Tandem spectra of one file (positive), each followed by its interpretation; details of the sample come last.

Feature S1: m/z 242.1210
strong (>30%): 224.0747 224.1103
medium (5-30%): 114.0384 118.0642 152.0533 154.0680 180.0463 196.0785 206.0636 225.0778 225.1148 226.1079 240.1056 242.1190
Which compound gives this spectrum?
C12H20NO2S+; most likely C12H19NO2S as [M+H]+. No structure assigned. (p = 0.80). Retention time: 120 s.
Peak formulas, by exact mass: m/z 242.1190 C12H20NO2S+ precursor | m/z 196.0785 C10H14NOS+ (loss of C2H6O) | m/z 118.0642 C8H8N+

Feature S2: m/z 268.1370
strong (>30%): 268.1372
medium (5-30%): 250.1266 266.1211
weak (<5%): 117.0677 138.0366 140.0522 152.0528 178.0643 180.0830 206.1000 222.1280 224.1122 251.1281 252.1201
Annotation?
C14H22NO2S+; most likely C14H21NO2S as [M+H]+. No structure assigned. Retention time: 128 s.

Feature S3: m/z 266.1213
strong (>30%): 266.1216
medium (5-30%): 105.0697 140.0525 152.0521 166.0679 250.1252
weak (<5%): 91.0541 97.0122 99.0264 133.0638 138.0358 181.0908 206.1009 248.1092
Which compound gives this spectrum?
C14H20NO2S+; most likely C14H19NO2S as [M+H]+. No structure assigned. (p = 0.80). Retention time: 152 s.
Peak formulas, by exact mass: m/z 266.1216 C14H20NO2S+ precursor | m/z 248.1092 C14H18NOS+ (loss of H2O) | m/z 206.1009 C12H16NS+ (loss of C2H4O2) | m/z 181.0908 C10H15NS+• | m/z 133.0638 C9H9O+ | m/z 105.0697 C8H9+ | m/z 99.0264 C5H7S+ | m/z 91.0541 C7H7+

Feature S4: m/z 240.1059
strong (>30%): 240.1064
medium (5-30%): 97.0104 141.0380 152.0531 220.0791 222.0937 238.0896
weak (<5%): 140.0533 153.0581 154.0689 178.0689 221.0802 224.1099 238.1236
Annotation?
Ion formula probably C12H18NO2S+. (p = 0.70). Retention time: 157 s.
Possible structures for C12H17NO2S [M+H]+ (probability): 0.13 CC(C)(C)OC(=O)N1CCc2sccc2C1 | 0.87 not listed
Peak formulas, by exact mass: m/z 240.1064 C12H18NO2S+ precursor | m/z 222.0937 C12H16NOS+ (loss of H2O) | m/z 97.0104 C5H5S+

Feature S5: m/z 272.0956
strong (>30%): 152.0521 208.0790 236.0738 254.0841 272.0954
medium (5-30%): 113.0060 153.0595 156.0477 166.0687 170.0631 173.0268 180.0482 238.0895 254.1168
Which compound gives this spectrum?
C12H18NO4S+; most likely C12H17NO4S as [M+H]+. No structure assigned. (p = 0.75). Retention time: 160 s.
Possible structures for C12H17NO4S [M+H]+ (probability): 0.10 Nc1cc(CCCC(=O)O)sc1CCCC(=O)O | 0.90 not listed
Peak formulas, by exact mass: m/z 272.0954 C12H18NO4S+ precursor | m/z 254.0841 C12H16NO3S+ (loss of H2O) | m/z 236.0738 C12H14NO2S+ (loss of 2 H2O) | m/z 180.0482 C9H10NOS+ (loss of C3H8O3) | m/z 173.0268 C7H9O3S+ (loss of C5H9NO) | m/z 170.0631 C8H12NOS+ | m/z 156.0477 C7H10NOS+ | m/z 113.0060 C5H5OS+

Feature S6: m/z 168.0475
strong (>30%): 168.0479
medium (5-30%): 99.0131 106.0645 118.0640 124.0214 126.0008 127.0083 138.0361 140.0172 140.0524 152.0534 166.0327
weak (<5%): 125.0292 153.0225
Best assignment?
Ion formula probably C8H10NOS+. (p = 0.81). Retention time: 165 s.
Peak formulas, by exact mass: m/z 140.0172 C6H6NOS+ (loss of C2H4) | m/z 127.0083 C5H5NOS+• | m/z 126.0008 C5H4NOS+ (loss of C3H6) | m/z 125.0292 C6H7NS+• | m/z 124.0214 C6H6NS+ (loss of C2H4O) | m/z 118.0640 C8H8N+ (loss of H2OS) | m/z 106.0645 C7H8N+ (loss of CH2OS)

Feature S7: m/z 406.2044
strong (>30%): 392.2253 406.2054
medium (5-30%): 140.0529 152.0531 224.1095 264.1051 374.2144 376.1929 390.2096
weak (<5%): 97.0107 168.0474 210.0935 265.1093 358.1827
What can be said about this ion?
Losses from the precursor: CH2O to 376.1929. No confident formula. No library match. Retention time: 167 s.

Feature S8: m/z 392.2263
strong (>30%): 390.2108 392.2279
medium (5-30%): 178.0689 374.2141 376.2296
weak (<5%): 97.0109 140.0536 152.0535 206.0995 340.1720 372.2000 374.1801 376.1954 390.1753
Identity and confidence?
Losses from the precursor: H2O to 374.2141. Tentative formulas, best first: C22H34NO3S+ (89% of fragment height). Top candidate: [M+H]+ of C22H33NO3S. Assuming C22H34NO3S+: fragments: 376.1954 C21H30NO3S+, 374.2141 C22H32NO2S+, 340.1720 C21H26NOS+, 206.0995 C12H16NS+, 97.0109 C5H5S+. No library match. Retention time: 167 s.

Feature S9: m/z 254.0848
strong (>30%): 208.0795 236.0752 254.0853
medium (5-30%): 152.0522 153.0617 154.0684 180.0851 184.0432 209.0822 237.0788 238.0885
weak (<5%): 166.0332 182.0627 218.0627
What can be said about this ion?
C12H16NO3S+; most likely C12H15NO3S as [M+H]+. No structure assigned. (p = 0.86). Retention time: 173 s.
Peak formulas, by exact mass: m/z 254.0853 C12H16NO3S+ precursor | m/z 236.0752 C12H14NO2S+ (loss of H2O) | m/z 218.0627 C12H12NOS+ (loss of 2 H2O) | m/z 184.0432 C8H10NO2S+ (loss of C4H6O) | m/z 182.0627 C9H12NOS+ (loss of C3H4O2)

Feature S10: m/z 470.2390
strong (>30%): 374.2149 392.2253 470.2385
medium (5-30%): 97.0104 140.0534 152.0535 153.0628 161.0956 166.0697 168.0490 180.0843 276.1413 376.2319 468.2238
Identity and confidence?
Ion formula probably C23H37ClN3O5+. This scan alone may not settle the call. Retention time: 175 s.

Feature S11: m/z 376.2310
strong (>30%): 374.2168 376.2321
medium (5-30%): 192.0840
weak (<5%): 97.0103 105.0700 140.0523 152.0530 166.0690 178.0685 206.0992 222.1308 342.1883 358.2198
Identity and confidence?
Tentative formulas, best first: C22H34NO2S+ (97% of fragment height). Top candidate: [M+H]+ of C22H33NO2S. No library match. Retention time: 179 s.

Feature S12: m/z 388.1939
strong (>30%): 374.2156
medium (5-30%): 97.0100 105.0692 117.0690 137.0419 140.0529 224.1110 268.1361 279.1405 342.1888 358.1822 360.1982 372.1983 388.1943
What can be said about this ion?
Losses from the precursor: CO to 360.1982, CH2O to 358.1822, CH2O2 to 342.1888. By mass alone: 105.0692 C8H9+. No confident formula. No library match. Retention time: 180 s.

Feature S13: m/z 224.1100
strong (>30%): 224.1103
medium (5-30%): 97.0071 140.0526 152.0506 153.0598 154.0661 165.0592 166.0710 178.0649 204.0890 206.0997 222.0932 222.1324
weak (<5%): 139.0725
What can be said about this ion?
Ion formula probably C12H18NOS+. This scan alone may not settle the call. Retention time: 182 s.

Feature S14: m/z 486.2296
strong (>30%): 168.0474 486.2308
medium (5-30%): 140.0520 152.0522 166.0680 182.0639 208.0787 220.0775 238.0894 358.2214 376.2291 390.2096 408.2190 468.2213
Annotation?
Tentative formulas, best first: C27H36NO5S+ (93% of fragment height). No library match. Retention time: 182 s.

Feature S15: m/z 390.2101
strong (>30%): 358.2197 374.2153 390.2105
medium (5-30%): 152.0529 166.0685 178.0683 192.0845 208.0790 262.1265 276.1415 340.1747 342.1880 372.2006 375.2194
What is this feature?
C22H32NO3S+; most likely C22H31NO3S as [M+H]+. No structure assigned. Retention time: 205 s.

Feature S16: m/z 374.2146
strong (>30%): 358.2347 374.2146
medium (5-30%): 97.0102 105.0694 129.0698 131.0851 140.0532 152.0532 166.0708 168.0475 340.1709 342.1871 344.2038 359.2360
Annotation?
Losses from the precursor: CH2O to 344.2038. By mass alone: 131.0851 C10H11+, 129.0698 C10H9+, 105.0694 C8H9+. No confident formula. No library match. Retention time: 212 s.

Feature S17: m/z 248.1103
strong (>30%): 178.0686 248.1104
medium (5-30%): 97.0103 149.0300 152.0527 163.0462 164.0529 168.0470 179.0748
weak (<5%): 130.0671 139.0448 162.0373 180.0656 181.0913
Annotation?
Ion formula probably C14H18NOS+. (p = 0.84). Retention time: 236 s.
Peak formulas, by exact mass: m/z 248.1104 C14H18NOS+ precursor | m/z 164.0529 C9H10NS+ (loss of C5H8O) | m/z 162.0373 C9H8NS+ (loss of C5H10O) | m/z 97.0103 C5H5S+

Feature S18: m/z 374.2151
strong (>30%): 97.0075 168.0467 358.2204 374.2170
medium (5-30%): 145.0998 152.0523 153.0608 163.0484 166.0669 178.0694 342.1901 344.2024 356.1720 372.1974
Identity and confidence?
Losses from the precursor: CH2O to 344.2024, CH4O to 342.1901. No confident formula. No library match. Retention time: 242 s.

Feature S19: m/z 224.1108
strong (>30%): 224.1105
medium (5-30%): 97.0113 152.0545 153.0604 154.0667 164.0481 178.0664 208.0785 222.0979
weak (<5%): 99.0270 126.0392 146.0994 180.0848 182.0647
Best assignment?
Ion formula probably C12H18NOS+. Retention time: 251 s.

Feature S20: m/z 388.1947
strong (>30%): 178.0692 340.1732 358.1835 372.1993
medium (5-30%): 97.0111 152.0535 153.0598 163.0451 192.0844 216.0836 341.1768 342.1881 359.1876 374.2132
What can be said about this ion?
Losses from the precursor: CH2O to 358.1835, CH2O2 to 342.1881. Tentative formulas, best first: C22H30NO3S+ (82% of fragment height). Top candidate: [M+H]+ of C22H29NO3S. Assuming C22H30NO3S+: main product ions: 358.1835 C21H28NO2S+, 342.1881 C21H28NOS+, 340.1732 C21H26NOS+, 216.0836 C13H14NS+, 192.0844 C11H14NS+, 97.0111 C5H5S+. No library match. Retention time: 262 s.

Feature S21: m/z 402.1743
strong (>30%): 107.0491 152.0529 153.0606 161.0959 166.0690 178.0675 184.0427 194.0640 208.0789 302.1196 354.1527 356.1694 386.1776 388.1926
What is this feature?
Losses from the precursor: CH2O2 to 356.1694. Tentative formulas, best first: C22H28NO4S+ (83% of fragment height). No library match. Retention time: 263 s.

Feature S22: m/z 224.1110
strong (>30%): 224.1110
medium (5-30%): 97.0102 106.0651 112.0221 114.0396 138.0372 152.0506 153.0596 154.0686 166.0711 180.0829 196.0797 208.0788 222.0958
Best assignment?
Losses from the precursor: C2H4 to 196.0797. Tentative formulas, best first: C12H18NOS+ (66% of fragment height). Top candidate: [M+H]+ of C12H17NOS. Assuming C12H18NOS+: peaks explained: 196.0797 C10H14NOS+, 112.0221 C5H6NS+, 106.0651 C7H8N+, 97.0102 C5H5S+. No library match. Retention time: 281 s.

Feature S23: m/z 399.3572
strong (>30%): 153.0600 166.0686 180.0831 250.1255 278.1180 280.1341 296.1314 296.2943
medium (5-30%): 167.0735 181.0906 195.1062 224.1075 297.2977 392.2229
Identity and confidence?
Ion formula probably C23H47N2O3+. This scan alone may not settle the call. Some main peaks are unassigned, so the spectrum may be mixed. Retention time: 305 s.

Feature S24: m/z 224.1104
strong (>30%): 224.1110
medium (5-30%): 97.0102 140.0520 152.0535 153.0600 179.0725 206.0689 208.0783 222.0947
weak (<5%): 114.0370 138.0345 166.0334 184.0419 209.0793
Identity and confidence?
Ion formula probably C12H18NOS+. (p = 0.58). Retention time: 312 s.
Possible structures for C12H17NOS [M+H]+ (probability): 0.30 Tiletamine, CCNC1(c2cccs2)CCCCC1=O | 0.70 not listed
Peak formulas, by exact mass: m/z 114.0370 C5H8NS+ | m/z 97.0102 C5H5S+

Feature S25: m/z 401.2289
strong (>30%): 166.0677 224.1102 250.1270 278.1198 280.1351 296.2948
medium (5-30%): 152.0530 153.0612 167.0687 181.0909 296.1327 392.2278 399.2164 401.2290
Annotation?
Ion formula probably C22H34NaO5+. This scan alone may not settle the call. Some main peaks are unassigned, so the spectrum may be mixed. Retention time: 313 s.

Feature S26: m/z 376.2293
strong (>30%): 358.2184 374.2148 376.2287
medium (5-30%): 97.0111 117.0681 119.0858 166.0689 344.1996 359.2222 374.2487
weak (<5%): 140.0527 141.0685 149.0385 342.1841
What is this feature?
Losses from the precursor: H2O to 358.2184. By mass alone: 119.0858 C9H11+. No confident formula. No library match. Retention time: 345 s.

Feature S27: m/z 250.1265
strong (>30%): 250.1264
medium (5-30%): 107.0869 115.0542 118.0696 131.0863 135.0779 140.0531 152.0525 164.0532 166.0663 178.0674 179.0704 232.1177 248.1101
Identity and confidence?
By mass alone: 131.0863 C10H11+, 115.0542 C9H7+. No confident formula. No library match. Retention time: 349 s.

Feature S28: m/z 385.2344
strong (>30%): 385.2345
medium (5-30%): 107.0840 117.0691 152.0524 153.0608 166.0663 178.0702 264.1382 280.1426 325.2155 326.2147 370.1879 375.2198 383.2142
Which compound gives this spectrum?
Ion formula probably C22H34NaO4+. This scan alone may not settle the call. Retention time: 355 s.

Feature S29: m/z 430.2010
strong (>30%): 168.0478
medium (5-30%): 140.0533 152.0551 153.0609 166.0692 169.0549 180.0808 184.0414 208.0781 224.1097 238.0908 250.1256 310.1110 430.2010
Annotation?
Tentative formulas, best first: C19H32N3O6S+ (93% of fragment height). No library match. Retention time: 365 s.

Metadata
Species: Cyanobacteria
Acquired on: maXis
Data set: Cyanobacteria Plate 32 33 34
Repository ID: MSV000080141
